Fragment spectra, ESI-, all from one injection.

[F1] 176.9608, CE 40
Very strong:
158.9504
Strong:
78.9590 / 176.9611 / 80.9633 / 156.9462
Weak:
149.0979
Reads as inorganic or metal-containing ion. RT 1127 s.

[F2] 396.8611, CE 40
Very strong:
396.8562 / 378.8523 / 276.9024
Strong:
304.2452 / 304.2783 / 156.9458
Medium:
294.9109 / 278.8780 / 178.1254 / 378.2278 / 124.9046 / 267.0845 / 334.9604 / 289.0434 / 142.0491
Reads as inorganic or metal-containing ion. A better scan would help confirm this. RT 1131 s.

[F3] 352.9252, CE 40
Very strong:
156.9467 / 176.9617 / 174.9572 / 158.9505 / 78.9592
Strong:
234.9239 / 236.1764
Reads as inorganic or metal-containing ion. RT 1133 s.

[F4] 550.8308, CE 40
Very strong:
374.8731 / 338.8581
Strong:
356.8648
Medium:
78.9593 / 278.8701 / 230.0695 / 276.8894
Reads as inorganic or metal-containing ion. The spectrum may be mixed. RT 1125 s.

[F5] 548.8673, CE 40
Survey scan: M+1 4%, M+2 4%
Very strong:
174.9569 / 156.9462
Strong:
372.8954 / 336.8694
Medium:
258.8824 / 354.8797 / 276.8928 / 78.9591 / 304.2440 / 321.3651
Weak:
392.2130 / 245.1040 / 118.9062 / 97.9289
Reads as inorganic or metal-containing ion. RT 1126 s.

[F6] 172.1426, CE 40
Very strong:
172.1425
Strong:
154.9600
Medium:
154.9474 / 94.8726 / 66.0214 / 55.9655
Tentative composition C10H19O2-. What was isolated is the M+1 isotope of that ion. RT 1133 s.

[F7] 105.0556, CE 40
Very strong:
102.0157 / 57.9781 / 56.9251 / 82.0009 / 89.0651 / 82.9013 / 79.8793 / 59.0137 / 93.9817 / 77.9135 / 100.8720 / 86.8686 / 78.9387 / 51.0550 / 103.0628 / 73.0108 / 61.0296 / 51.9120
Tentative composition C4H9O3-. This ion alone may not settle the call. Much of the strong signal is not assigned to this ion. RT 1127 s.

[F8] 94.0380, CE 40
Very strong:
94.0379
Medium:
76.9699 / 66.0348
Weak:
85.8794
Tentative composition C6H5O-. What was isolated is the M+1 isotope of that ion. RT 1134 s.

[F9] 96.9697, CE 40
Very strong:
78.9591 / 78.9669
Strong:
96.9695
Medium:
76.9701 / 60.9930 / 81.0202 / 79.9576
Reads as inorganic or metal-containing ion. RT 1130 s.

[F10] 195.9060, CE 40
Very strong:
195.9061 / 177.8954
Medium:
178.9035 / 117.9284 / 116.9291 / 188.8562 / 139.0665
Reads as inorganic or metal-containing ion. RT 1132 s.

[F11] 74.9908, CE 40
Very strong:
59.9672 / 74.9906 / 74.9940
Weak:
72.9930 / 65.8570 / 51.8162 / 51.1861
Tentatively Thioacetic acid, CC(=O)S (C2H4OS, [M-H]-). A better scan would help confirm this. The spectrum may be mixed. RT 1131 s.
Candidates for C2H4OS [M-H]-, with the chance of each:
  Thioacetic acid, CC(=O)S (69%)
  not listed (31%)

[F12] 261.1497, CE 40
Very strong:
261.1497 [C16H21O3- precursor] / 137.0244 [C7H5O3- (loss of C9H16)] / 93.0343 [C6H5O- (loss of C10H16O2)]
Strong:
139.1127 [C9H15O- (loss of C7H6O2)]
Medium:
216.9119 / 156.8243 / 127.0419 / 86.0152
[M-H]- of C16H22O3; a weak lead is Homosalate, CC1CC(OC(=O)c2ccccc2O)CC(C)(C)C1 or something close to it. RT 1127 s.
Candidates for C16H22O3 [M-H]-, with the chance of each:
  Homosalate, CC1CC(OC(=O)c2ccccc2O)CC(C)(C)C1 (46%)
  not listed (54%)

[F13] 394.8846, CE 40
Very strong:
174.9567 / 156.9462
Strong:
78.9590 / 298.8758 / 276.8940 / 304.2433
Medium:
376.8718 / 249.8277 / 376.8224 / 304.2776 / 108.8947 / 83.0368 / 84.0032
Reads as inorganic or metal-containing ion. RT 1136 s.

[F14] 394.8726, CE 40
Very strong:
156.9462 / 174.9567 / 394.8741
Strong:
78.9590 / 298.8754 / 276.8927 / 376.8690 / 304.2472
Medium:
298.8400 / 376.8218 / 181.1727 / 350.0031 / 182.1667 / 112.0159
Reads as inorganic or metal-containing ion. The spectrum may be mixed. RT 1108 s.

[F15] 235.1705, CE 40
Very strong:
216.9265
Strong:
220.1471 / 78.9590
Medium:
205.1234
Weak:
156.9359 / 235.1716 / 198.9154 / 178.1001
Composition C15H23O2-; not identified further. Much of the strong signal is not assigned to this ion. The spectrum may be mixed. RT 1130 s.

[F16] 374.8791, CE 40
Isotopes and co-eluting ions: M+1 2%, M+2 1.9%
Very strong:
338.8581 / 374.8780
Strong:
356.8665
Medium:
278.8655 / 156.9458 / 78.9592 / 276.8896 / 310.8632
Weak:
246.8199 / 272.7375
Reads as inorganic or metal-containing ion. RT 1129 s.

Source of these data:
MS platform: Thermo Q Exactive HF-X Orbitrap
Method: negative ion data-dependent MS/MS
Run type: pooled QC
Run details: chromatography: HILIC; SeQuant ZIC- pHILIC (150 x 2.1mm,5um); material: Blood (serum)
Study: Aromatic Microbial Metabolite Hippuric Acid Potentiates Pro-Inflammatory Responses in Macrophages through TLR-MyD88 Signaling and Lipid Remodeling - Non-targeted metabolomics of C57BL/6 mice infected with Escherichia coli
